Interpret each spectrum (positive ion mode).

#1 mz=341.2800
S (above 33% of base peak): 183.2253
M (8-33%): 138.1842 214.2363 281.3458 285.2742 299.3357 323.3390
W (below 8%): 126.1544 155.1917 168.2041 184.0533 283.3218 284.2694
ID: Best ion formula, uncertain: C19H37N2O3+. This scan alone may not settle the call. Much of the strong signal is not assigned to this ion. RT 16.7 min.

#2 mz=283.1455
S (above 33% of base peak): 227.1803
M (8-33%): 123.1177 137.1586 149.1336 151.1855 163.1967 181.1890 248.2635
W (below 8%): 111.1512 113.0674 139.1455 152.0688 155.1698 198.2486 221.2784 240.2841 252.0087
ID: Small ions: 149.1336 C11H17+, 123.1177 C9H15+. Formula: undetermined. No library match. RT 16.7 min.

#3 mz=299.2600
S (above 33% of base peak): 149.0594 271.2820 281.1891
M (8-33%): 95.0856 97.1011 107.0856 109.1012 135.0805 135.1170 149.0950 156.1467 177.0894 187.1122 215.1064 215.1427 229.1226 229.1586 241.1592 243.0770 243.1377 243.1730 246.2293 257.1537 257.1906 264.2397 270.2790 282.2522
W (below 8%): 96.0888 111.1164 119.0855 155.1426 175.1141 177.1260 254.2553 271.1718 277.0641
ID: Small ions: 109.1012 C8H13+, 97.1011 C7H13+, 95.0856 C7H11+. Formula: undetermined. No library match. RT 16.8 min.

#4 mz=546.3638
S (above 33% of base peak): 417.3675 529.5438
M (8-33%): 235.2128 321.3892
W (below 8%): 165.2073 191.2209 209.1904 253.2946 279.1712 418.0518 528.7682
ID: Ion formula C28H52NO9+; adduct and structure open. This scan alone may not settle the call. Much of the strong signal is not assigned to this ion. RT 16.7 min.

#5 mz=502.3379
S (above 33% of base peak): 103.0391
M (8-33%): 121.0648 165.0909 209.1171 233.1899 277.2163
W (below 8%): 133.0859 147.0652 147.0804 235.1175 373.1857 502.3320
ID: [M+NH4]+ of C26H44O8; best candidate, uncertain: CC(C)(C)CC(C)(C)c1ccc(OCCOCCOCCOCCOCCOCC(=O)O)cc1. Class: Benzene and substituted derivatives. (p = 0.68). RT 17.1 min.
Structure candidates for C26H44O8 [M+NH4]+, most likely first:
0.68 CC(C)(C)CC(C)(C)c1ccc(OCCOCCOCCOCCOCCOCC(=O)O)cc1
0.05 CCCCCC(C)(C)c1ccc(OCCOCCOCCOCCOCCOCC(=O)O)cc1
0.04 CCCCCCCCc1ccc(OCCOCCOCCOCCOCCOCC(=O)O)cc1
0.23 not listed
Assigned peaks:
103.0391 C4H7O3+
121.0648 C8H9O+
133.0859 C6H13O3+
147.0652 C6H11O4+
147.0804 C10H11O+
165.0909 C10H13O2+
209.1171 C12H17O3+
233.1899 C16H25O+
235.1175 C10H19O6+
277.2163 C18H29O2+
373.1857 C18H29O8+
502.3320 C26H48NO8+ (precursor)

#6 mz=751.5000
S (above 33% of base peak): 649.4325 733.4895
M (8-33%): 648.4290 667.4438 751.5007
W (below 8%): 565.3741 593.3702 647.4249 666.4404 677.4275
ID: Precursor loses H2O to 733.4895. Tentative formulas, best first: C41H72N2O8P+ (100% of fragment height). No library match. RT 16.9 min.

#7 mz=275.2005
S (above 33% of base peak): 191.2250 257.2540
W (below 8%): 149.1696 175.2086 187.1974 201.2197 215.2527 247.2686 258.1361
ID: Best ion formula, uncertain: C18H27O2+. This scan alone may not settle the call. Much of the strong signal is not assigned to this ion. RT 17.0 min.

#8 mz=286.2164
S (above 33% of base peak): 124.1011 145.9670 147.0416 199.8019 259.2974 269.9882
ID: Best ion formula, uncertain: C19H28NO+. This scan alone may not settle the call. Much of the strong signal is not assigned to this ion. RT 16.8 min.

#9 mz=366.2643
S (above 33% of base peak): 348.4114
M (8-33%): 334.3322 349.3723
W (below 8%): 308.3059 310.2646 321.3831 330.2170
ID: Best ion formula, uncertain: C21H36NO4+. This scan alone may not settle the call. Much of the strong signal is not assigned to this ion. RT 17.1 min.

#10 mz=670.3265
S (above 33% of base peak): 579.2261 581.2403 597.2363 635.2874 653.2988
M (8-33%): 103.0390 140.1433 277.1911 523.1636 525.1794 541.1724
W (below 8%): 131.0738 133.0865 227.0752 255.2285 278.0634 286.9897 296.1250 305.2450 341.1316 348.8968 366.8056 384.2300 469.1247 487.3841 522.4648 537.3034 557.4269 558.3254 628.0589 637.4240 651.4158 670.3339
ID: Precursor loses NH3 to 653.2988, H2O + NH3 to 635.2874. Small ions: 140.1433 C9H18N+, 103.0390 C4H7O3+. Formula: undetermined. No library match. RT 16.8 min.

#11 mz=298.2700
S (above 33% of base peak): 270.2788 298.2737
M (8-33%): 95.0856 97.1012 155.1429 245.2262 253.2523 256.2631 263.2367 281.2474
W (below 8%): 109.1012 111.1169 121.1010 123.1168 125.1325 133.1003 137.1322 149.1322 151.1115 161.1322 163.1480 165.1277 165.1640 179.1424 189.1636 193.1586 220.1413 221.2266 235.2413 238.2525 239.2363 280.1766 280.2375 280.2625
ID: Small ions: 97.1012 C7H13+, 95.0856 C7H11+. Formula: undetermined. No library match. RT 17.1 min.

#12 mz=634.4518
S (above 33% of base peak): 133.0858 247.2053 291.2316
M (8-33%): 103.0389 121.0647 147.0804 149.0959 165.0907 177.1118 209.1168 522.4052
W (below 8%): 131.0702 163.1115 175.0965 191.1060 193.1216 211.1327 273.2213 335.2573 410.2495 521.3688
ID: [M+NH4]+ of C33H60O10; best candidate, uncertain: Nonoxynol-9, CCCCCCCCCc1ccc(OCCOCCOCCOCCOCCOCCOCCOCCOCCO)cc1. Class: Phenol ethers. (p = 0.65). RT 17.0 min.
Structure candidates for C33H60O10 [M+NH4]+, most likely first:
0.65 Nonoxynol-9, CCCCCCCCCc1ccc(OCCOCCOCCOCCOCCOCCOCCOCCOCCO)cc1
0.06 CCC(C)CC(C)(CC)c1ccc(OCCOCCOCCOCCOCCOCCOCCOCCOCCO)cc1
0.05 CCC(C)CCC(CC)c1ccc(OCCOCCOCCOCCOCCOCCOCCOCCOCCO)cc1
0.04 CCCCCCC(C)(C)c1ccc(OCCOCCOCCOCCOCCOCCOCCOCCOCCO)cc1
0.20 not listed
Assigned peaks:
103.0389 C4H7O3+
121.0647 C8H9O+
131.0702 C6H11O3+
133.0858 C6H13O3+
147.0804 C10H11O+
149.0959 C10H13O+
163.1115 C11H15O+
165.0907 C10H13O2+
175.0965 C8H15O4+
177.1118 C8H17O4+
191.1060 C12H15O2+
209.1168 C12H17O3+
247.2053 C17H27O+
273.2213 C19H29O+
291.2316 C19H31O2+
335.2573 C21H35O3+
521.3688 C27H53O9+

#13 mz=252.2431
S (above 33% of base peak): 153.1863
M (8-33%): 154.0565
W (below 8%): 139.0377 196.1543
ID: Ion formula C15H30N3+; adduct and structure open. This scan alone may not settle the call. Much of the strong signal is not assigned to this ion. RT 16.9 min.

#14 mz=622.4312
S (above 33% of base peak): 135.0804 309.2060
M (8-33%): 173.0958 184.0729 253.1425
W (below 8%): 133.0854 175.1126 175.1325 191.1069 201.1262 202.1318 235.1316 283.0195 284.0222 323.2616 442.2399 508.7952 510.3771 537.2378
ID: C35H60NO8+; most likely C35H56O8 as [M+NH4]+. No structure assigned. Class: Benzene and substituted derivatives. (p = 0.88). RT 16.8 min.
Assigned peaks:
135.0804 C9H11O+
173.0958 C12H13O+
175.1126 C12H15O+
175.1325 C9H19O3+
184.0729 C9H12O4+•
191.1069 C12H15O2+
201.1262 C14H17O+
235.1316 C14H19O3+
253.1425 C14H21O4+
309.2060 C18H29O4+
442.2399 C22H36NO8+
510.3771 C29H52NO6+

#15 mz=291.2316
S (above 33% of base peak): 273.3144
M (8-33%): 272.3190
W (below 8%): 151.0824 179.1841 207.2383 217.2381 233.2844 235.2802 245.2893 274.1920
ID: Best ion formula, uncertain: C19H31O2+. This scan alone may not settle the call. Much of the strong signal is not assigned to this ion. RT 16.9 min.

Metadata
Source: Homo sapiens
Acquired on: LTQ Orbitrap Velos
Treatment: icMERS-CoV infection
Method: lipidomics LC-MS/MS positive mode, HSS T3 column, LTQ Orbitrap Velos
Material: primary human airway epithelial cells
Time: 48 h
Data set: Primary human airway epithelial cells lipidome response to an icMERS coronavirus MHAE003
